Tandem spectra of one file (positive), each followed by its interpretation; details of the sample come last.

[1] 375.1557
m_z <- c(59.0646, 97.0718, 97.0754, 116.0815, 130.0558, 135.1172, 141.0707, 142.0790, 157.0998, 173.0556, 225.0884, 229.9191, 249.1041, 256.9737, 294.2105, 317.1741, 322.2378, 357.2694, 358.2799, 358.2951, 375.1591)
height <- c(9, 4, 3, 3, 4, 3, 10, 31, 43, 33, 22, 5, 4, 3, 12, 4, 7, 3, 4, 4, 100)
By mass alone: 173.0556 C6H9N2O4+, 135.1172 C10H15+, 116.0815 C4H10N3O+, 97.0754 C5H9N2+. Formula: undetermined. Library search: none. Elutes at 1.5 min.

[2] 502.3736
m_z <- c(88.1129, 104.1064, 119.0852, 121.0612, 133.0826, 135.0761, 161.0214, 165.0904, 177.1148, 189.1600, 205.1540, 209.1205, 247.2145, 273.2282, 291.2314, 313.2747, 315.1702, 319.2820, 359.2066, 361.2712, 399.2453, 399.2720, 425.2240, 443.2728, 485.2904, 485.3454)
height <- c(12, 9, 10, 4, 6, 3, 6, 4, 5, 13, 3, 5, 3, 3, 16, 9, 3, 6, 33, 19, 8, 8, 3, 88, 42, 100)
Best ion formula, uncertain: C27H52NO7+. Elutes at 1.5 min.

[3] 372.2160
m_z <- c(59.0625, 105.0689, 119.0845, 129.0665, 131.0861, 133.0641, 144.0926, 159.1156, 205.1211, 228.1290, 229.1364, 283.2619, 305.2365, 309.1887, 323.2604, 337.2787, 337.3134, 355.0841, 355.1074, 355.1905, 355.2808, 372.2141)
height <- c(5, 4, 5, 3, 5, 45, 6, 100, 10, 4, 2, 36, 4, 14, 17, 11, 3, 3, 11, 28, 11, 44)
The ion is C22H30NO4+. Elutes at 1.6 min.

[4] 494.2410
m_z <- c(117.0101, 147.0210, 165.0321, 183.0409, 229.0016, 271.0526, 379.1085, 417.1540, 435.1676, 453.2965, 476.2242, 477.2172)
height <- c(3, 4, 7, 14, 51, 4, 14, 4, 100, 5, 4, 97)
Neutral losses: C3H9N to 435.1676. Candidate ion formulas, none certain: C27H36F3NO2P+ (score 0.14, explains 77%); C25H37ClN3O5+ (score 0.11, explains 79%). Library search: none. Elutes at 1.6 min.

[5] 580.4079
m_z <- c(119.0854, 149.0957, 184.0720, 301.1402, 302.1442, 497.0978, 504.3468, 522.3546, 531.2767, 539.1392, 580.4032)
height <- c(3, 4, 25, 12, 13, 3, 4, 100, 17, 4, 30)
Formula: undetermined. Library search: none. Elutes at 1.6 min.

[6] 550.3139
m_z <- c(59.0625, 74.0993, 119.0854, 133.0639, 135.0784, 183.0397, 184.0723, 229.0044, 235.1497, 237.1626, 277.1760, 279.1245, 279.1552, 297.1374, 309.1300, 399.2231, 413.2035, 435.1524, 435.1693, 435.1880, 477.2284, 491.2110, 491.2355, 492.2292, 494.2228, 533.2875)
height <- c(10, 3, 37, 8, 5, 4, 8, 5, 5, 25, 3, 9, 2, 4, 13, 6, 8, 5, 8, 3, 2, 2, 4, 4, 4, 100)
Neutral losses: NH3 to 533.2875. Candidate ion formulas, none certain: C28H44N3O8+ (score 0.51, explains 74%). If C28H44N3O8+: fragments: 533.2875 C28H41N2O8+, 309.1300 C11H21N2O8+, 237.1626 C18H21+, 184.0723 C7H10N3O3+, 133.0639 C9H9O+, 119.0854 C9H11+. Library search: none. Elutes at 1.7 min.

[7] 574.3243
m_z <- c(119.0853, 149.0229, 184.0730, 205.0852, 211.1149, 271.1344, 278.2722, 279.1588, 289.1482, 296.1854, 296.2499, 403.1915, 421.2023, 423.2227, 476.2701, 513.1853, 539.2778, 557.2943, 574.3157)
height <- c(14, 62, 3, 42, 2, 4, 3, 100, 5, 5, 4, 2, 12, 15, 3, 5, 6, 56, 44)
Neutral losses: NH3 to 557.2943. By mass alone: 119.0853 C9H11+. Formula: undetermined. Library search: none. Elutes at 1.7 min.

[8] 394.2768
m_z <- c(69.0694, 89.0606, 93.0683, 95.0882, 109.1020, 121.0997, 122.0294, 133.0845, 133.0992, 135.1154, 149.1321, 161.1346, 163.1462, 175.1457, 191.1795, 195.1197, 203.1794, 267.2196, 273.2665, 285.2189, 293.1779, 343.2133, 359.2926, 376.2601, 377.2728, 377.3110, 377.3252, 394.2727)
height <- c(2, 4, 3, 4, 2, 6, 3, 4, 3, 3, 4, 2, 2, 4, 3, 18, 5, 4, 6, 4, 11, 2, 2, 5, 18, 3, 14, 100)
By mass alone: 149.1321 C11H17+, 69.0694 C5H9+. Formula: undetermined. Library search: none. Elutes at 1.8 min.

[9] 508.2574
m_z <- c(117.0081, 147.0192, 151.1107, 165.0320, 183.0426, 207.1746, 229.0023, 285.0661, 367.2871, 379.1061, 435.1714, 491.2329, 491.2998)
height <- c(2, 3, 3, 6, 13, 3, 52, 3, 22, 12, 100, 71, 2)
Best ion formula, uncertain: C23H44NO7P2+. Elutes at 1.8 min.
Peak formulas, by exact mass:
m/z 229.0023 C5H11O6P2+
m/z 379.1061 C15H25O7P2+ loss of C8H19N
m/z 435.1714 C19H33O7P2+ loss of C4H11N
m/z 491.2329 C23H41O7P2+ loss of NH3

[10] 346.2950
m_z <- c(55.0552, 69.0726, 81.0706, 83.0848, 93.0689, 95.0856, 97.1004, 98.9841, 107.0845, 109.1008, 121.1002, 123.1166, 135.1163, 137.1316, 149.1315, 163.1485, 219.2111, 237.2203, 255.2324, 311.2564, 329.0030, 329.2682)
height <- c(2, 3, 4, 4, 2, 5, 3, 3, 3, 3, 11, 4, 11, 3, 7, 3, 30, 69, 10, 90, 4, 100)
Likely formula C19H36O4 ([M+NH4]+, ion C19H40NO4+). Class: Glycerolipids. Elutes at 1.9 min.
Peak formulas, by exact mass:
m/z 81.0706 C6H9+
m/z 95.0856 C7H11+
m/z 121.1002 C9H13+
m/z 135.1163 C10H15+
m/z 149.1315 C11H17+ loss of C8H23NO4
m/z 219.2111 C16H27+ loss of C3H13NO4
m/z 237.2203 C16H29O+ loss of C3H11NO3
m/z 255.2324 C16H31O2+ loss of C3H9NO2
m/z 311.2564 C19H35O3+ loss of H2O + NH3
m/z 329.2682 C19H37O4+ loss of NH3

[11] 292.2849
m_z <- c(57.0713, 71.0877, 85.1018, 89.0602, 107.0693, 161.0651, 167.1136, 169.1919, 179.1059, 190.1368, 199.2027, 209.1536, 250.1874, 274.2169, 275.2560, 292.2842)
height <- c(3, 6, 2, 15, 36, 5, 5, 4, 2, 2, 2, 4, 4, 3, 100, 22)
By mass alone: 107.0693 C4H11O3+, 89.0602 C4H9O2+. Commonly read as 89.0602 (polyethylene glycol unit), though other structures fit. Formula: undetermined. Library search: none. Elutes at 1.9 min.

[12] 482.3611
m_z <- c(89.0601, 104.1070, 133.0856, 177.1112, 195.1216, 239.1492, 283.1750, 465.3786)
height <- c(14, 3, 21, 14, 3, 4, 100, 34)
Best ion formula, uncertain: C24H53NO6P+. Elutes at 2.0 min.

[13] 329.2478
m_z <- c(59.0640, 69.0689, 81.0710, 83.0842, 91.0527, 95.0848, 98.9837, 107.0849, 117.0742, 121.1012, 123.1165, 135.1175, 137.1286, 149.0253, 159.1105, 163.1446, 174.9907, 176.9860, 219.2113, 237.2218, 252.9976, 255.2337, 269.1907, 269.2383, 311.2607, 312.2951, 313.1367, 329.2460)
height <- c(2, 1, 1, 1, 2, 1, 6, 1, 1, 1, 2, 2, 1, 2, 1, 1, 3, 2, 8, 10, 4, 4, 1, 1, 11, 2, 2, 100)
By mass alone: 135.1175 C10H15+, 123.1165 C9H15+, 121.1012 C9H13+, 107.0849 C8H11+, 95.0848 C7H11+, 69.0689 C5H9+. Formula: undetermined. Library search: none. Elutes at 2.1 min.

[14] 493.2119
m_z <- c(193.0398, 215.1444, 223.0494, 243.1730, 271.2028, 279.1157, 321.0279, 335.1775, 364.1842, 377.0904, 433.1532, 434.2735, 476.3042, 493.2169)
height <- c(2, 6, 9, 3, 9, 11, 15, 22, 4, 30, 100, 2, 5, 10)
Candidate ion formulas, none certain: C17H34N4NaO11+ (score 0.15, explains 83%). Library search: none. Elutes at 2.1 min.

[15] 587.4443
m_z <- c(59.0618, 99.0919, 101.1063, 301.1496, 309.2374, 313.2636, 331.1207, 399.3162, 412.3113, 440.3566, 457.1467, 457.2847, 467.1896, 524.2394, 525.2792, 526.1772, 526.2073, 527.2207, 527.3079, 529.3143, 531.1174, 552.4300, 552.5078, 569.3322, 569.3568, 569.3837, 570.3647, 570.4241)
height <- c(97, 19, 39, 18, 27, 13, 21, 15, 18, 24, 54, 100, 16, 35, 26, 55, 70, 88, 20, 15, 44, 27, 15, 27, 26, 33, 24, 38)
By mass alone: 101.1063 C5H13N2+, 99.0919 C5H11N2+. Formula: undetermined. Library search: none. Elutes at 2.2 min.

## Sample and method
Run type: pooled QC
Method: QTOF positive mode
Data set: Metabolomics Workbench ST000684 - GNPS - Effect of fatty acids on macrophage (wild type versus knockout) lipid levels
